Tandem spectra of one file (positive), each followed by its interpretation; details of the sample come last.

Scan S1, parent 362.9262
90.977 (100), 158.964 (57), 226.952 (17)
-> Likely salt cluster ion: C5H5O10Na6+. Confidence 0.94. Elutes at 719 s.

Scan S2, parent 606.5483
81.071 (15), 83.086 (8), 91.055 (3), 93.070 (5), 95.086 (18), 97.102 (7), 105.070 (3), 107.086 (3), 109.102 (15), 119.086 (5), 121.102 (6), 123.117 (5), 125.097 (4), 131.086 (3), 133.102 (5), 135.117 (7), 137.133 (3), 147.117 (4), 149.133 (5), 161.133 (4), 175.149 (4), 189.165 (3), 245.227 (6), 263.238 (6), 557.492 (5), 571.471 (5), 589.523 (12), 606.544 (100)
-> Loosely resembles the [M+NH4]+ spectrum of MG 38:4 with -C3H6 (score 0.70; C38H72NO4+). Formula candidates: C38H72NO4+ (92% of fragment height). The first would be C38H68O4 as [M+NH4]+. Under C38H72NO4+: fragments: 589.523 C38H69O4+, 263.238 C18H31O+, 245.227 C18H29+, 189.165 C14H21+, 175.149 C13H19+, 161.133 C12H17+, 149.133 C11H17+, 147.117 C11H15+, 137.133 C10H17+, 135.117 C10H15+, 133.102 C10H13+, 131.086 C10H11+, 125.097 C8H13O+, 123.117 C9H15+, 121.102 C9H13+, 119.086 C9H11+, 109.102 C8H13+, 107.086 C8H11+, 105.070 C8H9+, 97.102 C7H13+, 95.086 C7H11+, 93.070 C7H9+, 91.055 C7H7+, 83.086 C6H11+, 81.071 C6H9+. Precursor loses NH3 to 589.523. Elutes at 710 s.

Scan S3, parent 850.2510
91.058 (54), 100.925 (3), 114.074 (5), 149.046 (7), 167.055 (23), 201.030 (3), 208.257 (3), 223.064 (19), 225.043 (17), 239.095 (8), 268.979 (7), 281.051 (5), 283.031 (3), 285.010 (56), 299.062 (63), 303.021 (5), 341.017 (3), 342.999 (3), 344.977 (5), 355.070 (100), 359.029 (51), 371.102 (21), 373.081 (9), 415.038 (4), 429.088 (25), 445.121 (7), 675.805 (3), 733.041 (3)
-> Likely siloxane background ion. Confidence 0.95. Elutes at 705 s.

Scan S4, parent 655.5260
81.071 (16, C6H9+), 83.086 (15, C6H11+), 88.040 (7, C3H6NO2+), 95.086 (25, C7H11+), 97.102 (25, C7H13+), 106.050 (67, C3H8NO3+), 109.102 (14, C8H13+), 111.117 (10, C8H15+), 116.035 (18, C4H6NO3+), 121.101 (13, C9H13+), 123.117 (7, C9H15+), 135.117 (12, C10H15+), 137.133 (10, C10H17+), 145.061 (100, C5H9N2O3+), 151.149 (6, C11H19+), 163.072 (6, C5H11N2O4+), 233.227 (21, C17H29+), 251.237 (16, C17H31O+), 280.264 (65, C18H34NO+), 298.275 (12, C18H36NO2+), 308.259 (87, C19H34NO2+), 326.270 (20, C19H36NO3+), 330.263 (10), 395.291 (50, C22H39N2O4+), 413.301 (38, C22H41N2O5+), 587.440 (10), 602.518 (8), 637.517 (16, C37H69N2O6+ (H2O lost))
-> Ion C37H71N2O7+, likely [M+H]+ of C37H70N2O7; structure open. Confidence 0.99. Elutes at 721 s.
Ranked candidates for C37H70N2O7 [M+H]+: 0.30 CC(C)CCCCCCCCCCCC(=O)OC(CCCCCCCCCCCC(C)C)CC(=O)NCC(=O)NC(CO)C(=O)O | 0.03 NAGlySer 15:0/17:0, CCCCCCCCCCCCCCC(=O)OC(CCCCCCCC)CCCCCCCC(=O)NCC(=O)NC(CO)C(=O)O | 0.67 none of these

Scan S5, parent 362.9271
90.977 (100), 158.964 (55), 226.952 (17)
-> Likely salt cluster ion: C5H5O10Na6+. Confidence 0.94. Elutes at 702 s.

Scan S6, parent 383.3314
81.071 (9, C6H9+), 83.050 (6, C5H7O+), 93.070 (3, C7H9+), 95.086 (13, C7H11+), 97.065 (7, C6H9O+), 97.102 (3, C7H13+), 107.086 (3, C8H11+), 109.102 (7, C8H13+), 121.065 (5, C8H9O+), 121.101 (4, C9H13+), 123.117 (4, C9H15+), 133.101 (3, C10H13+), 135.117 (5, C10H15+), 145.102 (3, C11H13+), 149.096 (6, C10H13O+), 159.117 (3, C12H15+), 161.096 (4, C11H13O+), 163.148 (5, C12H19+), 171.117 (3, C13H15+), 175.112 (4, C12H15O+), 177.128 (22, C12H17O+), 185.133 (3, C14H17+), 207.211 (3, C15H27+), 229.159 (3, C16H21O+), 247.242 (5, C18H31+), 325.290 (3, C24H37+ (C3H6O lost)), 365.321 (6, C27H41+ (H2O lost)), 383.331 (100, C27H43O+ precursor)
-> Likely CC(C)CCCC(C)C1CCC2C3=CC=C4CC(=O)CCC4(C)C3CCC21C (C27H42O, [M+H]+). Likely class: Steroids and steroid derivatives. Confidence 0.72. Elutes at 711 s.
Ranked candidates for C27H42O [M+H]+: 0.72 CC(C)CCCC(C)C1CCC2C3=CC=C4CC(=O)CCC4(C)C3CCC21C | 0.28 none of these

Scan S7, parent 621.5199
79.055 (28, C6H7+), 81.071 (89, C6H9+), 93.071 (19, C7H9+), 95.086 (100, C7H11+), 99.081 (18, C6H11O+), 107.086 (17, C8H11+), 109.102 (47, C8H13+), 119.086 (16, C9H11+), 121.102 (32, C9H13+), 123.117 (25, C9H15+), 131.087 (26, C10H11+), 135.118 (30, C10H15+), 137.133 (28, C10H17+), 145.102 (17, C11H13+), 149.097 (30, C10H13O+), 149.134 (17, C11H17+), 161.133 (18, C12H17+), 175.150 (16), 244.214 (18), 292.237 (22), 293.249 (65, C19H33O2+), 294.253 (31), 391.387 (16), 403.359 (27, C27H47O2+), 485.352 (27), 490.402 (23, C31H54O4+•), 550.395 (17), 586.490 (39)
-> Ion formula probably C37H69N2O5+. Confidence 0.52. Elutes at 701 s.

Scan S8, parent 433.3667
81.071 (7, C6H9+), 83.086 (27, C6H11+), 85.102 (10, C6H13+), 90.977 (18), 95.086 (5, C7H11+), 97.102 (28, C7H13+), 111.117 (28, C8H15+), 112.016 (18, C5H4O3+•), 124.052 (15, C7H8O2+•), 125.056 (6), 125.133 (9, C9H17+), 139.075 (7, C8H11O2+), 151.076 (79, C9H11O2+), 158.965 (11), 160.969 (6), 161.019 (4), 163.076 (4, C10H11O2+), 165.092 (8, C10H13O2+), 166.063 (22, C9H10O3+•), 167.071 (100, C9H11O3+), 168.074 (6), 177.092 (21, C11H13O2+), 191.108 (14, C12H15O2+), 205.123 (13, C13H17O2+), 226.952 (6), 228.956 (7), 415.358 (10, C28H47O2+ (H2O lost)), 433.365 (32, C28H49O3+ precursor)
-> Ion formula probably C28H49O3+. A better scan would help confirm this. Confidence 0.65. Elutes at 714 s.
Ranked candidates for C28H48O3 [M+H]+: 0.13 Cc1c(C)c2c(c(O)c1O)CCC(C)(CCCC(C)CCCC(C)CCCC(C)C)O2 | 0.06 CC1=C(C)C2(O)OC(C)(CCCC(C)CCCC(C)CCCC(C)C)CCC2=CC1=O | 0.05 Cc1cc(O)c(CO)c2c1OC(C)(CCCC(C)CCCC(C)CCCC(C)C)CC2 | 0.76 none of these

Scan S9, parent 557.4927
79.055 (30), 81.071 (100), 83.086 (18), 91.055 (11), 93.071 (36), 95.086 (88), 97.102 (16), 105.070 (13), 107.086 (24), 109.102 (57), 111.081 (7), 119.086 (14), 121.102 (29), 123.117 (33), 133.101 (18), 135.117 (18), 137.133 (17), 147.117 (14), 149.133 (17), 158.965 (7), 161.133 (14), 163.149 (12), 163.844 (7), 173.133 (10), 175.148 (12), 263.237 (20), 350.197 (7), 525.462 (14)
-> Formula candidates: C37H65O3+ (96% of fragment height). The first would be C37H64O3 as [M+H]+. Under C37H65O3+: fragment formulas: 263.237 C18H31O+, 175.148 C13H19+, 173.133 C13H17+, 163.149 C12H19+, 161.133 C12H17+, 149.133 C11H17+, 147.117 C11H15+, 137.133 C10H17+, 135.117 C10H15+, 133.101 C10H13+, 123.117 C9H15+, 121.102 C9H13+, 119.086 C9H11+, 111.081 C7H11O+, 109.102 C8H13+, 107.086 C8H11+, 105.070 C8H9+, 97.102 C7H13+, 95.086 C7H11+, 93.071 C7H9+, 91.055 C7H7+, 83.086 C6H11+, 81.071 C6H9+, 79.055 C6H7+. Elutes at 722 s.

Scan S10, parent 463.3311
90.977 (6), 158.964 (3), 223.087 (2), 224.071 (1), 226.951 (1), 235.087 (2), 238.073 (1), 239.082 (20, C14H11N2O2+), 251.082 (100, C15H11N2O2+), 252.088 (7), 265.093 (1), 277.109 (2), 294.137 (2), 305.139 (2), 307.141 (1), 322.167 (2), 333.197 (1), 334.180 (3), 335.175 (1), 350.199 (35, C22H26N2O2+•), 351.207 (50, C22H27N2O2+), 363.207 (9, C23H27N2O2+), 364.210 (30), 422.378 (2), 445.322 (2), 463.332 (93, C30H43N2O2+ precursor)
-> Tentatively 1,4-bis(octylamino)anthracene-9,10-dione, CCCCCCCCNc1ccc(NCCCCCCCC)c2c1C(=O)c1ccccc1C2=O or a related isomer (C30H42N2O2, [M+H]+). Likely class: Anthracenes. Confidence 0.53. Elutes at 711 s.
Ranked candidates for C30H42N2O2 [M+H]+: 0.26 1,4-bis(octylamino)anthracene-9,10-dione, CCCCCCCCNc1ccc(NCCCCCCCC)c2c1C(=O)c1ccccc1C2=O | 0.26 1,4-bis(2-ethylhexylamino)anthracene-9,10-dione, CCCCC(CC)CNc1ccc(NCC(CC)CCCC)c2c1C(=O)c1ccccc1C2=O | 0.48 none of these

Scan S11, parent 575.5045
79.055 (24, C6H7+), 81.071 (100, C6H9+), 83.086 (18, C6H11+), 91.055 (18, C7H7+), 93.070 (34, C7H9+), 95.086 (62, C7H11+), 97.102 (16, C7H13+), 105.070 (17, C8H9+), 107.086 (29, C8H11+), 109.102 (64, C8H13+), 119.086 (12, C9H11+), 121.102 (31, C9H13+), 123.117 (31, C9H15+), 133.102 (19, C10H13+), 135.117 (24, C10H15+), 137.133 (12, C10H17+), 147.117 (16, C11H15+), 149.132 (22, C11H17+), 151.149 (11, C11H19+), 159.118 (10, C12H15+), 161.133 (15, C12H17+), 173.118 (25, C9H17O3+), 175.149 (14, C13H19+), 195.138 (10, C12H19O2+), 263.237 (25, C18H31O+), 385.347 (20, C27H45O+), 403.358 (16, C27H47O2+), 557.490 (13)
-> Ion C37H67O4+, likely [M+H-H2O]+ of C37H68O5; structure open. Likely class: Glycerolipids. A better scan would help confirm this. Confidence 0.79. Elutes at 717 s.

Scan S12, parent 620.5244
79.055 (21, C6H7+), 81.071 (100, C6H9+), 83.086 (25, C6H11+), 93.070 (36, C7H9+), 95.086 (98, C7H11+), 97.102 (27, C7H13+), 105.070 (28, C8H9+), 107.086 (41, C8H11+), 109.102 (59, C8H13+), 119.086 (47, C9H11+), 121.101 (30, C9H13+), 123.117 (32, C9H15+), 125.096 (25, C8H13O+), 131.086 (22, C10H11+), 133.101 (29, C10H13+), 135.117 (29, C10H15+), 147.117 (28, C11H15+), 149.133 (25, C11H17+), 161.133 (27, C12H17+), 173.117 (28, C9H17O3+), 173.133 (28, C13H17+), 175.148 (20, C13H19+), 201.164 (22, C15H21+), 293.248 (28, C19H33O2+), 417.373 (20, C28H49O2+), 503.409 (21), 571.474 (46, C37H63O4+ (CH7NO lost)), 585.489 (55, C38H65O4+ (H2O + NH3 lost))
-> Ion formula probably C38H70NO5+. Elutes at 719 s.

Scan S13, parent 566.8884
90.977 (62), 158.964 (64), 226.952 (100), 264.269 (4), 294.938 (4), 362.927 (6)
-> Likely inorganic or metal-containing ion. Confidence 0.80. Elutes at 709 s.

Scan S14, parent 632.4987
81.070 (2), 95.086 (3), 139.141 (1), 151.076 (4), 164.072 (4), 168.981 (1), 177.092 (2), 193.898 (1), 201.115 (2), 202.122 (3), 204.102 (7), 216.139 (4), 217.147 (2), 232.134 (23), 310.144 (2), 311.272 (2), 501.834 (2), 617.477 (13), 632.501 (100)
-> Fragments with one fitting formula: 95.086 C7H11+, 81.070 C6H9+. Elutes at 704 s.

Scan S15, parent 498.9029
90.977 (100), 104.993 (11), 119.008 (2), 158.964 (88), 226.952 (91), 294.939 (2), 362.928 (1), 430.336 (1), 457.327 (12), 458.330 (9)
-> Likely salt cluster ion: C7H3O10F6Na6+. Confidence 0.96. Elutes at 702 s.

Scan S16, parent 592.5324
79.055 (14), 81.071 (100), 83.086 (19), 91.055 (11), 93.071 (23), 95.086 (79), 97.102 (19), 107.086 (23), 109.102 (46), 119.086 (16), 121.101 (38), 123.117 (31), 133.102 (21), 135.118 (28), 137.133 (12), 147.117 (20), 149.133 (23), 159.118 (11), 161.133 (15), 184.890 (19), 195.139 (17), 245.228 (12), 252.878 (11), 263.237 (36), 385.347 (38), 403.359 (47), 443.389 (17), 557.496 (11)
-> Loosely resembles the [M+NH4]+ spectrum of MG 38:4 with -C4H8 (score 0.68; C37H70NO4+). Formula candidates: C37H70NO4+ (87% of fragment height). Precursor loses H2O + NH3 to 557.496. Fragments with one fitting formula: 161.133 C12H17+, 159.118 C12H15+, 149.133 C11H17+, 147.117 C11H15+, 137.133 C10H17+, 135.118 C10H15+, 133.102 C10H13+, 123.117 C9H15+, 121.101 C9H13+, 119.086 C9H11+, 109.102 C8H13+, 107.086 C8H11+, 97.102 C7H13+, 95.086 C7H11+, 93.071 C7H9+, 91.055 C7H7+, 83.086 C6H11+, 81.071 C6H9+, 79.055 C6H7+. Elutes at 715 s.

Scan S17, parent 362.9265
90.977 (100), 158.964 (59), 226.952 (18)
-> Likely inorganic or metal-containing ion. Confidence 0.80. Elutes at 714 s.

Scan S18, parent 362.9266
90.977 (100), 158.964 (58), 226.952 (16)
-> Likely salt cluster ion: C5H5O10Na6+. Confidence 0.94. Elutes at 707 s.

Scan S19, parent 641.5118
81.071 (10, C6H9+), 83.086 (18, C6H11+), 88.040 (7, C3H6NO2+), 95.086 (14, C7H11+), 97.102 (18, C7H13+), 106.050 (59, C3H8NO3+), 109.102 (9, C8H13+), 111.117 (9, C8H15+), 116.035 (12, C4H6NO3+), 121.102 (8, C9H13+), 135.117 (12, C10H15+), 145.061 (100, C5H9N2O3+), 149.133 (6, C11H17+), 163.072 (6, C5H11N2O4+), 219.212 (10, C16H27+), 237.222 (93, C16H29O+), 237.246 (6), 266.249 (33, C17H32NO+), 280.263 (6, C18H34NO+), 284.258 (6), 294.243 (81, C18H32NO2+), 308.258 (10), 312.254 (23, C18H34NO3+), 330.265 (7, C18H36NO4+), 381.276 (37, C21H37N2O4+), 395.292 (7, C22H39N2O4+), 399.286 (33, C21H39N2O5+), 623.492 (10)
-> Ion C36H69N2O7+, likely [M+H]+ of C36H68N2O7; structure open. Likely class: Carboxylic acids and derivatives. Confidence 0.99. Elutes at 707 s.
Ranked candidates for C36H68N2O7 [M+H]+: 0.10 CC(C)CCCCCCCCCCCC(=O)OC(CCCCCCCCCCC(C)C)CC(=O)NCC(=O)NC(CO)C(=O)O | 0.08 Topostin D (D640), CCCCCCCCCCCCCC(CC(=O)NCC(=O)NC(CO)C(=O)O)OC(=O)CCCCCCCCCCCC(C)C | 0.82 none of these

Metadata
Organism: Mus musculus
MS platform: Q Exactive
Run details: material: feces; method: C18 reverse phase, positive ESI, Q Exactive; health: healthy; extract: methanol-water (4:1)
Project: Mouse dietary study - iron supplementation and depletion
